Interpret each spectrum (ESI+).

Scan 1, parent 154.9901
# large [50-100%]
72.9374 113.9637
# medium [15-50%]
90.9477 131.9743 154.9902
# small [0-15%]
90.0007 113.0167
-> Reads as inorganic or metal-containing ion. Eluted at 8.9 min.

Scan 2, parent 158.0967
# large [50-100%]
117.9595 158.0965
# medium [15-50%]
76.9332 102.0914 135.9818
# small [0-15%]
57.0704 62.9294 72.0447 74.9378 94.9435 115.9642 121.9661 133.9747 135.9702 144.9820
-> Reads as inorganic or metal-containing ion. Eluted at 9.0 min.

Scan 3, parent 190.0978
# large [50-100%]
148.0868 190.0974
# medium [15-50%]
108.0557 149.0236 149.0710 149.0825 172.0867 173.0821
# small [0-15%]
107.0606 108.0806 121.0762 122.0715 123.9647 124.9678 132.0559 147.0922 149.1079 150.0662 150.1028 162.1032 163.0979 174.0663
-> C10H12N3O+; most likely C10H11N3O as [M+H]+. No structure assigned. Eluted at 9.0 min.
Chance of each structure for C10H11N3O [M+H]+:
- Cc1cc(C)n2c(=O)cc(C)nc2n1 (in silico), p=10%
- none of these, p=90%
Peak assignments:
- 107.0606: C6H7N2+ loss of C4H5NO
- 108.0557: C5H6N3+ loss of C5H6O
- 121.0762: C7H9N2+ loss of C3H3NO
- 122.0715: C6H8N3+ loss of C4H4O
- 132.0559: C7H6N3+ loss of C3H6O
- 147.0922: C9H11N2+ loss of HNCO
- 148.0868: C8H10N3+ loss of C2H2O
- 149.0710: C8H9N2O+ loss of C2H3N
- 150.0662: C7H8N3O+ loss of C3H4
- 162.1032: C9H12N3+ loss of CO
- 172.0867: C10H10N3+ loss of H2O
- 174.0663: C9H8N3O+ loss of CH4
- 190.0974: C10H12N3O+ (precursor)

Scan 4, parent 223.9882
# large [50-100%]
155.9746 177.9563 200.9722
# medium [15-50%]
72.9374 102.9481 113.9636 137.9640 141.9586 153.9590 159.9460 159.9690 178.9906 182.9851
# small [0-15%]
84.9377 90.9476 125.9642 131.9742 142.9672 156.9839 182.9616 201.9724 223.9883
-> Reads as inorganic or metal-containing ion. Eluted at 9.0 min.

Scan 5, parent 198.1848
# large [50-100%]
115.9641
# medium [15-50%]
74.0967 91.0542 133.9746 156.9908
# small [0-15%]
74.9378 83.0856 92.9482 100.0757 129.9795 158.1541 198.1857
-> The ion is C12H24NO+. A better scan would help confirm this. Much of the strong signal is not assigned to this ion. Eluted at 9.1 min.

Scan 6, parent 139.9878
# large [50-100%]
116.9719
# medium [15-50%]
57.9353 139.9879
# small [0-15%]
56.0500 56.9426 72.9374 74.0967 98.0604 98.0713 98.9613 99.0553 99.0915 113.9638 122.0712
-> Reads as nickel adduct ion (NiC4H6N2+). Eluted at 9.1 min.

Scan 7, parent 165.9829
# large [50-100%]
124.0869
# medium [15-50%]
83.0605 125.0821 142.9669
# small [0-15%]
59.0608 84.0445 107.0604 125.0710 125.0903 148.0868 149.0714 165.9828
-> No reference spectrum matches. No formula scored well. Eluted at 9.1 min.

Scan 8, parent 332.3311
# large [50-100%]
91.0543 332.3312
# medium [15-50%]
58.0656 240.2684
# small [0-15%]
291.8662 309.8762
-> Tentatively Benzyl-dimethyl-tetradecylammonium, CCCCCCCCCCCCCC[N+](C)(C)Cc1ccccc1 or a related isomer (C23H42N, [M]+). Eluted at 9.1 min.
Chance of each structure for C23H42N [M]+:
- Benzyl-dimethyl-tetradecylammonium, CCCCCCCCCCCCCC[N+](C)(C)Cc1ccccc1, p=53%
- none of these, p=47%
Peak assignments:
- 58.0656: C3H8N+
- 91.0543: C7H7+
- 240.2684: C16H34N+ loss of C7H8
- 332.3312: C23H42N+ (precursor)

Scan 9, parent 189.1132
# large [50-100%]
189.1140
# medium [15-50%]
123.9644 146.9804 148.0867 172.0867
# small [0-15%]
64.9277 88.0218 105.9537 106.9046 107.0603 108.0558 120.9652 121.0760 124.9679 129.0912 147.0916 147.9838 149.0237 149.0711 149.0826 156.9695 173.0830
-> The ion is C10H13N4+. A better scan would help confirm this. Eluted at 9.1 min.

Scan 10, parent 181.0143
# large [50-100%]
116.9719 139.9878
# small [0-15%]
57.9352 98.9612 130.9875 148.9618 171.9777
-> Reads as inorganic or metal-containing ion. Eluted at 9.1 min.

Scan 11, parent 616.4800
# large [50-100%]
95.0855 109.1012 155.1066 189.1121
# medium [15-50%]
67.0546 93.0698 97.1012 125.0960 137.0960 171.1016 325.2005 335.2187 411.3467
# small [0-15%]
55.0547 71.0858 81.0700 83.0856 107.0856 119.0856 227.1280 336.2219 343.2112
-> Ion formula probably C34H66NO8+. Eluted at 9.1 min.
Peak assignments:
- 55.0547: C4H7+
- 67.0546: C5H7+
- 71.0858: C5H11+
- 81.0700: C6H9+
- 83.0856: C6H11+
- 93.0698: C7H9+
- 95.0855: C7H11+
- 97.1012: C7H13+
- 107.0856: C8H11+
- 109.1012: C8H13+
- 119.0856: C9H11+
- 125.0960: C8H13O+
- 137.0960: C9H13O+
- 155.1066: C9H15O2+
- 171.1016: C9H15O3+
- 189.1121: C9H17O4+
- 227.1280: C12H19O4+
- 325.2005: C18H29O5+
- 343.2112: C18H31O6+
- 411.3467: C25H47O4+

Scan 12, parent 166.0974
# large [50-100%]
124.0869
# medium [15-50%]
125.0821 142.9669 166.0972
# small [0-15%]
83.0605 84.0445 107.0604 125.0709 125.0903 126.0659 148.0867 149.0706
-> C8H12N3O+; most likely C8H11N3O as [M+H]+. No structure assigned. Eluted at 9.1 min.
Chance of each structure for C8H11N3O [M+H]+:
- N-(2,5-dimethylpyrimidin-4-yl)acetamide, CC(=O)Nc1nc(C)ncc1C (in silico), p=9%
- CC(=O)Nc1cnc(C)nc1C (in silico), p=4%
- CC(=O)Nc1nc(C)cnc1C (in silico), p=4%
- none of these, p=83%
Peak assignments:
- 83.0605: C4H7N2+ loss of C4H5NO
- 84.0445: C4H6NO+ loss of C4H6N2
- 107.0604: C6H7N2+ loss of C2H5NO
- 124.0869: C6H10N3+ loss of C2H2O
- 125.0709: C6H9N2O+ loss of C2H3N
- 126.0659: C5H8N3O+ loss of C3H4
- 148.0867: C8H10N3+ loss of H2O
- 149.0706: C8H9N2O+ loss of NH3
- 166.0972: C8H12N3O+ (precursor)

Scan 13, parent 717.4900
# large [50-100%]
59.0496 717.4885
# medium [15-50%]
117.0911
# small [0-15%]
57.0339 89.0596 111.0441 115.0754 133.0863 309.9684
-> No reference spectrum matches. No formula scored well. Low-mass fragments fit 133.0863 C6H13O3+, 117.0911 C6H13O2+, 115.0754 C6H11O2+, 111.0441 C6H7O2+, 89.0596 C4H9O2+, 59.0496 C3H7O+, 57.0339 C3H5O+. Eluted at 9.1 min.

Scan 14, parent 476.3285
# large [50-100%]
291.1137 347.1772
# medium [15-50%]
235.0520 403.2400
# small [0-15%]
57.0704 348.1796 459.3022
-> [M+NH4]+ of C28H43O3P; best candidate, uncertain: bis(2,4-ditert-butylphenyl) hydrogen phosphite, CC(C)(C)c1ccc(OP(O)Oc2ccc(C(C)(C)C)cc2C(C)(C)C)c(C(C)(C)C)c1. Class: Benzene and substituted derivatives. Eluted at 9.2 min.
Chance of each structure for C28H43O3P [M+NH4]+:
- bis(2,4-ditert-butylphenyl) hydrogen phosphite, CC(C)(C)c1ccc(OP(O)Oc2ccc(C(C)(C)C)cc2C(C)(C)C)c(C(C)(C)C)c1, p=58%
- none of these, p=42%
Peak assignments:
- 57.0704: C4H9+
- 235.0520: C12H12O3P+
- 291.1137: C16H20O3P+
- 347.1772: C20H28O3P+
- 403.2400: C24H36O3P+ loss of C4H11N
- 459.3022: C28H44O3P+ loss of NH3

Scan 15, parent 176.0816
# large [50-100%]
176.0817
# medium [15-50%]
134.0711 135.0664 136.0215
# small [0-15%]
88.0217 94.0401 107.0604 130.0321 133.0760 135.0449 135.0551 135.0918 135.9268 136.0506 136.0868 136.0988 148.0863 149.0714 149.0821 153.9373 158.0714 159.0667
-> Ion formula probably C9H10N3O+. Eluted at 9.2 min.
Peak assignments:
- 94.0401: C4H4N3+ loss of C5H6O
- 107.0604: C6H7N2+ loss of C3H3NO
- 133.0760: C8H9N2+ loss of HNCO
- 134.0711: C7H8N3+ loss of C2H2O
- 135.0551: C7H7N2O+ loss of C2H3N
- 136.0506: C6H6N3O+ loss of C3H4
- 148.0863: C8H10N3+ loss of CO
- 149.0714: C8H9N2O+ loss of HCN
- 158.0714: C9H8N3+ loss of H2O
- 176.0817: C9H10N3O+ (precursor)

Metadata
Organism: Mus musculus
MS platform: Q Exactive
Study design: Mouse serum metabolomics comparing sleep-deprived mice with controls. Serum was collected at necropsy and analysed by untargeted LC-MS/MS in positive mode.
Run details: extract: methanol-water (4:1); treatment: control (no sleep deprivation); method: C18 reverse phase, positive mode, Q Exactive; strain: C57BL/6N; material: serum; health: healthy
Data set: ONR Primary - plasma
Accession: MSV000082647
